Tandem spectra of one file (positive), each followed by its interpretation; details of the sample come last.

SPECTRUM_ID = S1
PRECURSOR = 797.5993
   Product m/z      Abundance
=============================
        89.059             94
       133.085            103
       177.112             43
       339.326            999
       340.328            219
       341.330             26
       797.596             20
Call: By mass alone: 133.085 C6H13O3+, 89.059 C4H9O2+. Observed at 470 s.

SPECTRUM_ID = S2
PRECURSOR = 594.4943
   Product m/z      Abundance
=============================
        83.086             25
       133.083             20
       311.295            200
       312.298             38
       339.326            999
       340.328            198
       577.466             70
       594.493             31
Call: C32H68NO8+; most likely C32H64O8 as [M+NH4]+. No structure assigned. Some main peaks are unassigned, so the spectrum may be mixed. Observed at 479 s.

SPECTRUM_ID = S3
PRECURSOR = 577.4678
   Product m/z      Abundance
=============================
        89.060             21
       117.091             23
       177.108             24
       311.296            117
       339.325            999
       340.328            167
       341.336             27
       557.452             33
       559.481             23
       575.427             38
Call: Ion formula probably C32H65O8+. Another ion of the same compound would help confirm this. Confidence 0.73. Observed at 480 s.
Assigned peaks: 339.325 C22H43O2+

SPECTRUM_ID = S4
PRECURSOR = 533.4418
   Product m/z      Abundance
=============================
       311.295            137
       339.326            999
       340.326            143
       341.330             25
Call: Ion formula probably C30H61O7+. This scan alone may not settle the call. Observed at 481 s.

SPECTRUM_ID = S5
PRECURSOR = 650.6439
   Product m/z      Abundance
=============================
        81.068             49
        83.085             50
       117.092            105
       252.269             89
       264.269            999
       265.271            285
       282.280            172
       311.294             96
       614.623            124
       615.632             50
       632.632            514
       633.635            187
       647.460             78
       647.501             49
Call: Ion formula C42H84NO3+; adduct and structure open. This scan alone may not settle the call. Observed at 496 s.

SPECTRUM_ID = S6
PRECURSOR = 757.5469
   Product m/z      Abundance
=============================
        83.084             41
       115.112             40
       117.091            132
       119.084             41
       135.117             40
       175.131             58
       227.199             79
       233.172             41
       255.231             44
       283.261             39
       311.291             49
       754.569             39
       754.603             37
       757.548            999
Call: By mass alone: 117.091 C6H13O2+. Observed at 497 s.

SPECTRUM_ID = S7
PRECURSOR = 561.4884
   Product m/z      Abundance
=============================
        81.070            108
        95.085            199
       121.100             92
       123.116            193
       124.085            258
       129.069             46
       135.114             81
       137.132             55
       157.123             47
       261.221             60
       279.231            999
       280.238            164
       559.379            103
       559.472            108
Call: Ion formula probably C36H65O4+. Confidence 0.69. Observed at 500 s.
Assigned peaks: 279.231 C18H31O2+; 137.132 C10H17+; 129.069 C10H9+; 123.116 C9H15+; 121.100 C9H13+; 95.085 C7H11+; 81.070 C6H9+

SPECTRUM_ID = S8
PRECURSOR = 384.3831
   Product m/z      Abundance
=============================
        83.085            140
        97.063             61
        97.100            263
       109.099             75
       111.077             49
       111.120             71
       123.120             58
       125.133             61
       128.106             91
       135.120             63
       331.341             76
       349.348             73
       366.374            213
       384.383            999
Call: Ion formula probably C24H50NO2+. Observed at 504 s.

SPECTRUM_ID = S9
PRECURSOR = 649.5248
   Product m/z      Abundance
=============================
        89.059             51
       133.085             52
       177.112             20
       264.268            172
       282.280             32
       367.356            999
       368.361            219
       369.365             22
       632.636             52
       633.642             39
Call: Candidate ion formulas, none certain: C37H69N4O5+, score 0.18. By mass alone: 133.085 C6H13O3+, 89.059 C4H9O2+. Observed at 512 s.

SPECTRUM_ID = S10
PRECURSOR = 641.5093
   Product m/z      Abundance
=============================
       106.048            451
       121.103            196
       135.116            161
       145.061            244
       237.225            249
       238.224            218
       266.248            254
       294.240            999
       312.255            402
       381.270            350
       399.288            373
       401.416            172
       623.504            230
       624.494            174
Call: Ion formula probably C36H69N2O7+. This spectrum alone may not be enough to confirm it. Confidence 0.64. Observed at 515 s.
Assigned peaks: 312.255 C21H32N2+•; 294.240 C18H32NO2+; 135.116 C10H15+; 106.048 C3H8NO3+
Candidates for C36H68N2O7 [M+H]+, with the chance of each: CC(C)CCCCCCCCCCCC(=O)OC(CCCCCCCCCCC(C)C)CC(=O)NCC(=O)NC(CO)C(=O)O (0.07); NAGlySer 15:0/16:0, CCCCCCCCCCCCCCC(=O)OC(CCCCCCCC)CCCCCCC(=O)NCC(=O)NC(CO)C(=O)O (0.06); Topostin D (D640), CCCCCCCCCCCCCC(CC(=O)NCC(=O)NC(CO)C(=O)O)OC(=O)CCCCCCCCCCCC(C)C (0.05); none of these (0.82)

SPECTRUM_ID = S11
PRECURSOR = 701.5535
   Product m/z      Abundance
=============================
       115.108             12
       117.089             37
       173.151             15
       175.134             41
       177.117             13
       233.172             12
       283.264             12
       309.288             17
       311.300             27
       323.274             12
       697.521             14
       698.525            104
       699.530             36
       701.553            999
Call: No confident match or formula. Observed at 536 s.

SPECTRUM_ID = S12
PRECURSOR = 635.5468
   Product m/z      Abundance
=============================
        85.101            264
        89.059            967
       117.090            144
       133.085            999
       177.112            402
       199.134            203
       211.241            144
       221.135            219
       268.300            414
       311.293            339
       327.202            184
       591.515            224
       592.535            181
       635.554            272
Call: By mass alone: 89.059 C4H9O2+, 85.101 C6H13+. Observed at 539 s.

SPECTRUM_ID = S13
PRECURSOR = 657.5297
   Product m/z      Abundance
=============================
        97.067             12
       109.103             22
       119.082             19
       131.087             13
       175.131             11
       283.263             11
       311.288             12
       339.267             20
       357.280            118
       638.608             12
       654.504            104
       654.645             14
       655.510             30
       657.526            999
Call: No confident match or formula. Observed at 540 s.

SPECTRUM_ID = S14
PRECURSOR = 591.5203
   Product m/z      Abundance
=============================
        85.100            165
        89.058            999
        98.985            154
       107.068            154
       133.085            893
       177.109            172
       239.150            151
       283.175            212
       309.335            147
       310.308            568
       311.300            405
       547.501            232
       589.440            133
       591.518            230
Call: By mass alone: 133.085 C6H13O3+. Observed at 541 s.

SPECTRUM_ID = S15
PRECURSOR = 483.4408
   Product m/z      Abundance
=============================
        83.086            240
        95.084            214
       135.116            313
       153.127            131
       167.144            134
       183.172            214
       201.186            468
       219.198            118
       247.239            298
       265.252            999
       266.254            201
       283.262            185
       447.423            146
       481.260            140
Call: Ion formula probably C30H59O4+. This scan alone may not settle the call. Observed at 543 s.

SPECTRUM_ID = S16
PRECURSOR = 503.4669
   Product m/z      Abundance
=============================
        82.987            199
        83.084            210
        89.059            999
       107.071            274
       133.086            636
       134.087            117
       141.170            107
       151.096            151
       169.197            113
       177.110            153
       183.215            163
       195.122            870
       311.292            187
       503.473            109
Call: Ion formula probably C30H63O5+. Observed at 545 s.

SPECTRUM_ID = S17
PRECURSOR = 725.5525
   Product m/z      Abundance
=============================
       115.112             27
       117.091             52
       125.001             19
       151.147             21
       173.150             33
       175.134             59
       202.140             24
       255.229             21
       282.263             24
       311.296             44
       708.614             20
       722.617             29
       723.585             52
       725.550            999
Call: By mass alone: 151.147 C11H19+, 117.091 C6H13O2+, 115.112 C7H15O+. Observed at 560 s.

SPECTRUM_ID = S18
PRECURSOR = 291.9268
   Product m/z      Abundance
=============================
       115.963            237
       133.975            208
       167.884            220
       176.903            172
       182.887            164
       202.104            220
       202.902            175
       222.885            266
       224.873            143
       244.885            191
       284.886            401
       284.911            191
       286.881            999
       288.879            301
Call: Reads as inorganic or metal-containing ion. Confidence 0.65. Observed at 612 s.

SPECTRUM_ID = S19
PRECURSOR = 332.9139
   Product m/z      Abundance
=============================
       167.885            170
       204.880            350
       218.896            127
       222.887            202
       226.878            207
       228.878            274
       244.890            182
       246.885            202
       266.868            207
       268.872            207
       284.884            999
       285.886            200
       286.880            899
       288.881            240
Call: Reads as inorganic or metal-containing ion. Confidence 0.80. Observed at 614 s.

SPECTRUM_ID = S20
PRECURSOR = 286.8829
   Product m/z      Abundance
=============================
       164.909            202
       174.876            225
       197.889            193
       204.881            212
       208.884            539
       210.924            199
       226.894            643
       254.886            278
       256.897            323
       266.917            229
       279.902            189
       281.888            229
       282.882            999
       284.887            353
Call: Reads as inorganic or metal-containing ion. Confidence 0.65. Observed at 614 s.

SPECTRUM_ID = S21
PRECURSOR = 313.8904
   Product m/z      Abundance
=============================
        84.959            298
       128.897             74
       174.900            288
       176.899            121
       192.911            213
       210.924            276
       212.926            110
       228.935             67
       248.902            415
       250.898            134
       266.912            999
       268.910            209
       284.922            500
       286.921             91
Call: Reads as inorganic or metal-containing ion. Confidence 0.80. Observed at 614 s.

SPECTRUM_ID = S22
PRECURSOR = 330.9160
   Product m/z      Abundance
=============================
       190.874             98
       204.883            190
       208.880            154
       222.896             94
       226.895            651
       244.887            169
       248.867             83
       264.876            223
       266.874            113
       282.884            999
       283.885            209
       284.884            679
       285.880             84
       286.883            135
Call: Reads as inorganic or metal-containing ion. Confidence 0.80. Observed at 615 s.

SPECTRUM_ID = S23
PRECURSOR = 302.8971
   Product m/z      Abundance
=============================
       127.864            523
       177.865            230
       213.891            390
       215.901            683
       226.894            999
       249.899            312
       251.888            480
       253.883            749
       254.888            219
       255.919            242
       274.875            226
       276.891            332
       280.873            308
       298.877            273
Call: Reads as inorganic or metal-containing ion. Confidence 0.65. Observed at 627 s.

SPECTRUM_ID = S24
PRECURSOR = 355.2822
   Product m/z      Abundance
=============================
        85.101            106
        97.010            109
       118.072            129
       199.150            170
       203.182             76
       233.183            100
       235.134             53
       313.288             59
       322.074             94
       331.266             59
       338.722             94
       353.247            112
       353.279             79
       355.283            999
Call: Ion formula probably C21H39O4+. This scan alone may not settle the call. Observed at 718 s.

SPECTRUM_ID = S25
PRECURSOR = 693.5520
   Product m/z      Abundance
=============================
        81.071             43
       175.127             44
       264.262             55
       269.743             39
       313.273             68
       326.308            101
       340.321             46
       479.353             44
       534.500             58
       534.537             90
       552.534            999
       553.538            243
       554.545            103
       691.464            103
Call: Probably PE-Cer 35:0;O3, C37H77N2O7P, as [M+H]+. This scan alone may not settle the call. Confidence 0.71. Observed at 726 s.
Assigned peaks: 552.534 C35H70NO3+; 534.500 C31H69NO3P+; 313.273 C19H37O3+

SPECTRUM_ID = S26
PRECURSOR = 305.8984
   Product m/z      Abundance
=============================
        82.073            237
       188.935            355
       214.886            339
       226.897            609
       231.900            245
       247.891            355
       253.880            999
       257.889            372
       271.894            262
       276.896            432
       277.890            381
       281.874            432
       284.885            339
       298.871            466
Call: Reads as inorganic or metal-containing ion. Confidence 0.65. Observed at 768 s.

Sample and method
Organism or sample type: Homo sapiens
Acquired on: maXis
Material: feces (swab extract)
Method: RP C18 LC-MS/MS positive, maXis qTOF
Extract: 90% ethanol
Study: AMG 500 antibiotics 09222016
MassIVE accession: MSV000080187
